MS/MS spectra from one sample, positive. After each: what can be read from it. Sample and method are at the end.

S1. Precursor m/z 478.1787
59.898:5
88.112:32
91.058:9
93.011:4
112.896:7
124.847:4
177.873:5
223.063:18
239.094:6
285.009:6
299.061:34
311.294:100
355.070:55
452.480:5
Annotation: Reads as nickel adduct ion (NiC16H38NO11+). (p = 0.93). Eluted at 7.4 min.

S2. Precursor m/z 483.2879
304.353:13
427.225:100 (C24H36KO4+)
483.286:20 (C28H44KO4+ (precursor))
Annotation: C28H44KO4+; most likely C28H44O4 as [M+K]+. No structure assigned. Another ion of the same compound would help confirm this. (p = 0.75). Eluted at 7.4 min.

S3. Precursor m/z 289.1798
57.070:100 (C4H9+)
133.065:18 (C9H9O+)
177.055:20 (C10H9O3+)
189.127:21 (C13H17O+)
212.099:29
229.159:42 (C16H21O+)
233.119:28
245.190:13 (C17H25O+)
289.180:47 (C18H25O3+ (precursor))
Annotation: C18H25O3+; most likely C18H24O3 as [M+H]+. No structure assigned. (p = 0.87). Eluted at 7.4 min.

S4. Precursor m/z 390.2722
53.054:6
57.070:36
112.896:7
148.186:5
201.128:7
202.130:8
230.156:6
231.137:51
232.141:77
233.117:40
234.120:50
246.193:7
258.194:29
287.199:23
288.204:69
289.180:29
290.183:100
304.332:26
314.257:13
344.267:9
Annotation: Ion formula C24H37O4+; adduct and structure open. What was isolated is the M+1 isotope of that ion. Eluted at 7.4 min.

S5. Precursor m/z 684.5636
57.070:5 (C4H9+)
71.086:18 (C5H11+)
73.065:4 (C4H9O+)
85.101:21 (C6H13+)
89.060:100
97.102:5 (C7H13+)
117.092:5 (C6H13O2+)
133.086:60
177.112:17
180.953:4
212.957:5
304.344:16
357.368:5
473.664:5
Annotation: [M+NH4]+ of C36H74O10; a weak lead is CCCCCCCCCCCCCCCCCCOCCOCCOCCOCCOCCOCCOCCOCCOCCO or something close to it. Likely class: Organooxygen compounds. (p = 0.52). Eluted at 7.4 min.
Possible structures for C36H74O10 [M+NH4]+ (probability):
CCCCCCCCCCCCCCCCCCOCCOCCOCCOCCOCCOCCOCCOCCOCCO (52%)
not listed (48%)

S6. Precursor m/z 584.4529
99.877:4
109.101:7 (C8H13+)
112.895:5
139.076:5 (C8H11O2+)
151.148:8 (C11H19+)
195.138:100 (C12H19O2+)
213.046:26
304.351:7
311.184:5 (C17H27O5+)
313.274:22 (C19H37O3+)
501.943:4
515.812:5
549.417:85 (C33H57O6+)
Annotation: C33H62NO7+; most likely C33H58O7 as [M+NH4]+. No structure assigned. (p = 0.77). Eluted at 7.4 min.

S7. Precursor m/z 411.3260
69.070:30 (C5H9+)
70.911:5
83.085:6 (C6H11+)
121.064:4 (C8H9O+)
125.132:4 (C9H17+)
138.990:4
142.900:5
173.095:7 (C12H13O+)
191.106:15 (C12H15O2+)
269.190:10 (C19H25O+)
304.336:22
304.372:5
327.887:5
411.327:100 (C28H43O2+ (precursor))
Annotation: C28H43O2+; most likely C28H42O2 as [M+H]+. No structure assigned. (p = 0.83). Eluted at 7.4 min.
Possible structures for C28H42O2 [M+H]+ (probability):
CC(C)C(C)C=CC(C)C1CCC2C3=C(CCC21C)C1(C)CCC(O)CC1=CC3=O (45%)
CC(C)C(C)C=CC(C)C1CCC2C3=CC=C4CC(O)CCC4(C)C3C(=O)CC21C (11%)
not listed (44%)

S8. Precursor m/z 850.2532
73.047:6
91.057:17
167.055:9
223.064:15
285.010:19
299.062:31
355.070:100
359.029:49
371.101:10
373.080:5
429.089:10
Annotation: Reads as siloxane background ion. (p = 0.95). Eluted at 7.4 min.

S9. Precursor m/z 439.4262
58.065:6 (C3H8N+)
74.060:100 (C3H8NO+)
84.081:14 (C5H10N+)
112.896:4
123.117:16 (C9H15+)
138.128:12 (C9H16N+)
156.138:22 (C9H18NO+)
284.295:18 (C18H38NO+)
304.323:5
304.365:14
350.343:6 (C23H44NO+)
406.403:14
439.426:95 (C27H55N2O2+ (precursor))
Annotation: [M+H]+ of C27H54N2O2; a weak lead is CCCCCCCCCCCCCCCCCC(=O)NC1CC(C)(C)N(O)C(C)(C)C1 or something close to it. (p = 0.51). Eluted at 7.4 min.
Possible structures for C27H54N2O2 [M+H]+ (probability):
CCCCCCCCCCCCCCCCCC(=O)NC1CC(C)(C)N(O)C(C)(C)C1 (41%)
not listed (59%)

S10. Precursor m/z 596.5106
57.070:8 (C4H9+)
71.038:5
71.042:5
71.085:19 (C5H11+)
85.101:18 (C6H13+)
89.060:100
97.101:6 (C7H13+)
133.086:66
147.084:5
177.112:28
304.342:7
481.261:4
Annotation: C32H70NO8+; most likely C32H66O8 as [M+NH4]+. No structure assigned. Likely class: Organooxygen compounds. (p = 0.83). Eluted at 7.4 min.
Possible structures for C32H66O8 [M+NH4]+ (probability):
CCCCCCCCCCCCCCCCCCOCCOCCOCCOCCOCCOCCOCCO (49%)
not listed (51%)

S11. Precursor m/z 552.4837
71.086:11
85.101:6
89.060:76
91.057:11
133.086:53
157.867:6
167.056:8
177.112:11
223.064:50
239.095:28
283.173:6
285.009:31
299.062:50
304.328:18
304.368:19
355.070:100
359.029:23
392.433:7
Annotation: Ion formula C30H66NO7+; adduct and structure open. Eluted at 7.4 min.

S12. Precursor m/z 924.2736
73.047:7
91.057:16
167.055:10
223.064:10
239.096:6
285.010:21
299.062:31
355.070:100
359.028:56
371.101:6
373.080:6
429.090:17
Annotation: Reads as siloxane background ion. (p = 0.95). Eluted at 7.4 min.

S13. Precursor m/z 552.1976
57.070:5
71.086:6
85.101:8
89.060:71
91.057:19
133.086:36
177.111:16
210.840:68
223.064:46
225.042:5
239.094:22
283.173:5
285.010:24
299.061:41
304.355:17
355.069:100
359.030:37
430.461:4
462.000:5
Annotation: Reads as siloxane background ion. (p = 0.95). Eluted at 7.4 min.

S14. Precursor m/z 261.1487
57.070:10 (C4H9+)
71.086:12 (C5H11+)
149.023:100 (C8H5O3+)
Annotation: [M+H-H2O]+ of C16H22O4; best candidate, uncertain: MEHP, CCCCC(CC)COC(=O)c1ccccc1C(=O)O. Likely class: Benzene and substituted derivatives. (p = 0.65). Eluted at 7.4 min.
Possible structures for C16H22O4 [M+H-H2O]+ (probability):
MEHP, CCCCC(CC)COC(=O)c1ccccc1C(=O)O (65%)
Octyl hydrogen phthalate, CCCCCCCCOC(=O)c1ccccc1C(=O)O (9%)
not listed (26%)

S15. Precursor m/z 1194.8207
219.174:16 (C15H23O+)
304.345:7
415.173:6 (C23H27O7+)
563.228:100
619.291:44
675.353:51 (C40H51O9+)
711.276:6
729.293:25 (C41H45O12+)
731.418:55 (C44H59O9+)
787.479:18 (C48H67O9+)
843.544:15
899.598:16
Annotation: Ion formula probably C73H112NO12+. (p = 0.35). Eluted at 7.4 min.

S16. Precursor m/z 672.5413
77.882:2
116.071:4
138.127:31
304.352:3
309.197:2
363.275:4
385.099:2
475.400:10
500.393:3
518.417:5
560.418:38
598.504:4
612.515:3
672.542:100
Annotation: Formula candidates: C38H74NO8+ (score 0.87, explains 76%). The first would be C38H73NO8 as [M+H]+. Assuming C38H74NO8+: fragments: 598.504 C35H68NO6+, 560.418 C30H58NO8+, 500.393 C28H54NO6+, 475.400 C27H55O6+, 363.275 C19H39O6+, 138.127 C9H16N+, 116.071 C5H10NO2+. Eluted at 7.4 min.

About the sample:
Organism or sample type: Komagataella phaffii
Instrument: Q Exactive HF
Method: 2D HILIC-RP LC-MS/MS, positive mode, Q Exactive HF, data-dependent
Material: yeast cells lipid extract
Project: Komagataella phaffii lipids 2D RP HILIC
